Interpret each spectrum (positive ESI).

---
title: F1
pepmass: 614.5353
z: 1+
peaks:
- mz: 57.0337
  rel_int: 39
  annotation: "C3H5O+"
- mz: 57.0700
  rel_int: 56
  annotation: "C4H9+"
- mz: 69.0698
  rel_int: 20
  annotation: "C5H9+"
- mz: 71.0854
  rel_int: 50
  annotation: "C5H11+"
- mz: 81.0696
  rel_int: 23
  annotation: "C6H9+"
- mz: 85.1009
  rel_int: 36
  annotation: "C6H13+"
- mz: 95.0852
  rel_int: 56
  annotation: "C7H11+"
- mz: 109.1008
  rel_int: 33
  annotation: "C8H13+"
- mz: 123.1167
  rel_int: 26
  annotation: "C9H15+"
- mz: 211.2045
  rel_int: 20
  annotation: "C14H27O+"
- mz: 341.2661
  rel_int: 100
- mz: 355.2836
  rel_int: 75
  annotation: "C21H39O4+"
- mz: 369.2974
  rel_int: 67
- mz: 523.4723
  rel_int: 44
  annotation: "C33H63O4+ (C3H9NO2 lost)"
ID: Ion formula C36H72NO6+; adduct and structure open. (p = 0.98). Observed at 21.7 min. Energy setting: 30.

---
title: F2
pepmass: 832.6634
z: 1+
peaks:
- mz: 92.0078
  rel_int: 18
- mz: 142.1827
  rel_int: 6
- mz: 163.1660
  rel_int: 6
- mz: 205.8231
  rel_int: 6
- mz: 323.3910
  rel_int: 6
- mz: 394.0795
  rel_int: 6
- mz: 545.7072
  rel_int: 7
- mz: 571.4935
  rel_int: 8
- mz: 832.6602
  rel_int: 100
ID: Ion formula C48H91NNaO8+; adduct and structure open. Another ion of the same compound would help confirm this. Observed at 21.6 min. Energy setting: 30.

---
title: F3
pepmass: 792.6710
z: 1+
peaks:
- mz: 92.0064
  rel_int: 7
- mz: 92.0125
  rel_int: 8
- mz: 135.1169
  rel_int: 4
  annotation: "C10H15+"
- mz: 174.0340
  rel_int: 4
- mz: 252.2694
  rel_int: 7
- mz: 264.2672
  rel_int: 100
  annotation: "C18H34N+"
- mz: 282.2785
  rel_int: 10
  annotation: "C18H36NO+"
- mz: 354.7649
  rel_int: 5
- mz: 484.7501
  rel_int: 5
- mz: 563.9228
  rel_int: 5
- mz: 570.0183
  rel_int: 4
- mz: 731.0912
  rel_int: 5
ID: Likely the lipid HexCer 42:2;O2 (C48H91NO8, [M+H-H2O]+). (p = 0.77). Observed at 21.7 min. Energy setting: 30.

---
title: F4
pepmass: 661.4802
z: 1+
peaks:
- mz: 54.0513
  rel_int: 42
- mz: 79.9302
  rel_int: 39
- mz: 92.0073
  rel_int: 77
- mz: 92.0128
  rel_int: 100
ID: Ion formula C38H70KO6+; adduct and structure open. Another ion of the same compound would help confirm this. Much of the strong signal is not assigned to this ion. Observed at 21.7 min. Energy setting: 30.

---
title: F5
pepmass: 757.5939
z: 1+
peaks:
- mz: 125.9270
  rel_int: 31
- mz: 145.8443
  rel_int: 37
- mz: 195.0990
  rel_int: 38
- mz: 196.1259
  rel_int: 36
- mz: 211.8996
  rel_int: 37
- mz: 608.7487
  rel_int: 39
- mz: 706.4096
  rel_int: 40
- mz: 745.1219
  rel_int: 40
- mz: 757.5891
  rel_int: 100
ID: Tentative composition C45H82NaO7+. Another ion of the same compound would help confirm this. Much of the strong signal is not assigned to this ion. Observed at 21.6 min. Energy setting: 30.

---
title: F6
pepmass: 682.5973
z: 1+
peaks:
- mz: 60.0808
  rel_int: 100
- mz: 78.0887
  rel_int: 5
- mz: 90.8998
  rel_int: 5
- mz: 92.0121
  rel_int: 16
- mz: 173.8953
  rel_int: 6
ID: Tentative composition C41H80NO6+. (p = 0.68). Observed at 21.7 min. Energy setting: 30.

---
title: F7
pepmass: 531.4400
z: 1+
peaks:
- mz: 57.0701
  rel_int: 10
  annotation: "C4H9+"
- mz: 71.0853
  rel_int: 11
  annotation: "C5H11+"
- mz: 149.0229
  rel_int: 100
  annotation: "C8H5O3+"
ID: Tentative composition C34H59O4+. This scan alone may not settle the call. (p = 0.85). Observed at 21.7 min. Energy setting: 30.

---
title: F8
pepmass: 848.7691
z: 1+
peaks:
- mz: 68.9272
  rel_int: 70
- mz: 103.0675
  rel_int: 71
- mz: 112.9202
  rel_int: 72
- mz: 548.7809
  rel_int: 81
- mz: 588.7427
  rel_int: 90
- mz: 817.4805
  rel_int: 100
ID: Tentative composition C53H102NO6+. Much of the strong signal is not assigned to this ion. Observed at 21.7 min. Energy setting: 30.

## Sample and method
Source: Mus musculus
Mass spectrometer: Thermo Q Exactive Orbitrap
Treatment: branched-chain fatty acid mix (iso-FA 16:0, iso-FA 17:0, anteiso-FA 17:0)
Time: 96 h
Strain: 3T3-L1
Dose: 100 uM
Genotype: wild type
Material: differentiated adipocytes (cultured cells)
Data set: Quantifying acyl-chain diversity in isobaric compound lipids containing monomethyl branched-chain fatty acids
